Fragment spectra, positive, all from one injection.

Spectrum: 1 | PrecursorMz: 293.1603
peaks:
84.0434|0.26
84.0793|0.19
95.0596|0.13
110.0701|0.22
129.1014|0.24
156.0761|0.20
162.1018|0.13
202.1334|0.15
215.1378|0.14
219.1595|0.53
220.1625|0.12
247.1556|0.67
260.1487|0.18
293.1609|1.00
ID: Tentative composition C14H21N4O3+. Likely class: Carboxylic acids and derivatives. Estimated probability 0.82. Retention time: 0.7 min.
Peak formulas, by exact mass: 84.0434 = C4H6NO+; 84.0793 = C5H10N+; 95.0596 = C5H7N2+; 110.0701 = C5H8N3+; 129.1014 = C6H13N2O+; 156.0761 = C6H10N3O2+; 162.1018 = C9H12N3+; 202.1334 = C12H16N3+; 215.1378 = C10H19N2O3+; 219.1595 = C12H19N4+; 247.1556 = C13H19N4O+; 293.1609 = C14H21N4O3+ (precursor)

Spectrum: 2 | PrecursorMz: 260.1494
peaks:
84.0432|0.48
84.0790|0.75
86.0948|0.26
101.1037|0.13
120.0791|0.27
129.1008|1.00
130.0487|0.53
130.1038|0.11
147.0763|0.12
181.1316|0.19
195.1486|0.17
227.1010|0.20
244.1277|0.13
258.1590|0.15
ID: Tentative composition C12H22NO5+. This spectrum alone may not be enough to confirm it. Estimated probability 0.64. Retention time: 0.7 min.
Peak formulas, by exact mass: 84.0432 = C4H6NO+; 84.0790 = C5H10N+; 86.0948 = C5H12N+; 120.0791 = C8H10N+; 130.0487 = C5H8NO3+

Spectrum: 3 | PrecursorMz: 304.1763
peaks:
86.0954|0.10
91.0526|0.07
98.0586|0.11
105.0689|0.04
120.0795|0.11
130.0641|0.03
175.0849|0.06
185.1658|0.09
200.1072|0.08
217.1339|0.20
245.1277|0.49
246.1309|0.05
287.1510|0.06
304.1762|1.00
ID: [M+H]+ of C15H21N5O2; probably N=C(N)NCCCC1NC(=O)C(Cc2ccccc2)NC1=O or a near isomer. Likely class: Carboxylic acids and derivatives. Estimated probability 0.73. Retention time: 0.7 min.
Candidates for C15H21N5O2 [M+H]+, with the chance of each: N=C(N)NCCCC1NC(=O)C(Cc2ccccc2)NC1=O 73%; other 27%
Peak formulas, by exact mass: 86.0954 = C5H12N+; 91.0526 = C7H7+; 105.0689 = C8H9+; 120.0795 = C8H10N+; 130.0641 = C9H8N+; 200.1072 = C13H14NO+; 217.1339 = C13H17N2O+; 245.1277 = C14H17N2O2+; 287.1510 = C15H19N4O2+; 304.1762 = C15H22N5O2+ (precursor)

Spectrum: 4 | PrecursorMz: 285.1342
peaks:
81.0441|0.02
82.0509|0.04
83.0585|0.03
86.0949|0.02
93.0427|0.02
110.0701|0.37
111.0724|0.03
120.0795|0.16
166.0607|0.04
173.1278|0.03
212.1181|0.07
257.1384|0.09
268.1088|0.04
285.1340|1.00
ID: Tentatively CYCLO(-HIS-PHE), O=C1NC(Cc2cnc[nH]2)C(=O)NC1Cc1ccccc1 or a related isomer (C15H16N4O2, [M+H]+). Likely class: Carboxylic acids and derivatives. Estimated probability 0.69. Retention time: 0.6 min.
Candidates, with the chance of each: CYCLO(-HIS-PHE), O=C1NC(Cc2cnc[nH]2)C(=O)NC1Cc1ccccc1 as [M+H]+ 69%; Phe-his, NC(Cc1ccccc1)C(=O)NC(Cc1cnc[nH]1)C(=O)O as [M+H-H2O]+ 9%; other 22%
Peak formulas, by exact mass: 81.0441 = C4H5N2+; 83.0585 = C4H7N2+; 86.0949 = C5H12N+; 110.0701 = C5H8N3+; 120.0795 = C8H10N+; 166.0607 = C7H8N3O2+; 212.1181 = C13H14N3+; 257.1384 = C14H17N4O+; 268.1088 = C15H14N3O2+; 285.1340 = C15H17N4O2+ (precursor)

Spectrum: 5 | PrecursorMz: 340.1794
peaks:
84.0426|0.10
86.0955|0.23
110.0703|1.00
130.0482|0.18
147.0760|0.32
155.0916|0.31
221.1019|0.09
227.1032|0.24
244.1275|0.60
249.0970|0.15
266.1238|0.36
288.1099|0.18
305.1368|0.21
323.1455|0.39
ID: Small ions: 86.0955 C5H12N+. Possible markers: 86.0955 (leucine or isoleucine immonium). No formula scored well. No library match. Retention time: 0.7 min.

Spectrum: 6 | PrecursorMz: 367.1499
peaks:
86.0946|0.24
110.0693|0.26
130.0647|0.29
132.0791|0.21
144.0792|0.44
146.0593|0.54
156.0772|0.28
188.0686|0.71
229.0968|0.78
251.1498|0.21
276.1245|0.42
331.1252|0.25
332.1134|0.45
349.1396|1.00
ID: [M+H]+ of C17H22N2O7; probably 1-beta-D-Glucopyranosyl-L-tryptophan, NC(Cc1cn(C2OC(CO)C(O)C(O)C2O)c2ccccc12)C(=O)O or a near isomer. Estimated probability 0.83. Retention time: 0.8 min.
Candidates for C17H22N2O7 [M+H]+, with the chance of each: Tryptophan 2-C-mannoside, NC(Cc1c(C2OC(CO)C(O)C(O)C2O)[nH]c2ccccc12)C(=O)O 30%; 1-beta-D-Glucopyranosyl-L-tryptophan, NC(Cc1cn(C2OC(CO)C(O)C(O)C2O)c2ccccc12)C(=O)O 22%; O=C(O)C1Cc2c([nH]c3ccccc23)C(C(O)C(O)C(O)C(O)CO)N1 3%; other 45%
Peak formulas, by exact mass: 86.0946 = C5H12N+; 130.0647 = C9H8N+; 132.0791 = C9H10N+; 144.0792 = C10H10N+; 146.0593 = C9H8NO+; 188.0686 = C11H10NO2+; 229.0968 = C13H13N2O2+; 276.1245 = C15H18NO4+; 331.1252 = C17H19N2O5+; 332.1134 = C17H18NO6+; 349.1396 = C17H21N2O6+

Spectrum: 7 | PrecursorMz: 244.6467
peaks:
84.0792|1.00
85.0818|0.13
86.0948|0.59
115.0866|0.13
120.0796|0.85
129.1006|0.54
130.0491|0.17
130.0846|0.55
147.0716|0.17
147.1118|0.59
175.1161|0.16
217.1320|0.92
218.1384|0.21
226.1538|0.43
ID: No formula scored well. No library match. Retention time: 0.7 min.

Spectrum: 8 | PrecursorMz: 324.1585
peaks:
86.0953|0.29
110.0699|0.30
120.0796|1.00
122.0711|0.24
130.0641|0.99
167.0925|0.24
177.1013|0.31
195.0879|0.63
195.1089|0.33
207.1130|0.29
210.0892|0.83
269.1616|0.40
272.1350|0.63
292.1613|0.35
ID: Small ions: 86.0953 C5H12N+. Possible markers: 86.0953 (leucine or isoleucine immonium). No formula scored well. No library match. Retention time: 0.7 min.

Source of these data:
Organism or sample type: Escherichia coli
MS platform: maXis 4G
Study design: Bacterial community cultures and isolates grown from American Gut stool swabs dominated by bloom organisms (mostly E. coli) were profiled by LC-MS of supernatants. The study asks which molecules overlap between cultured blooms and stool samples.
Material: culture supernatant
Medium: tryptic soy broth
Extract: solid-phase extraction, methanol eluate
Dataset: AMG Bloom Attack
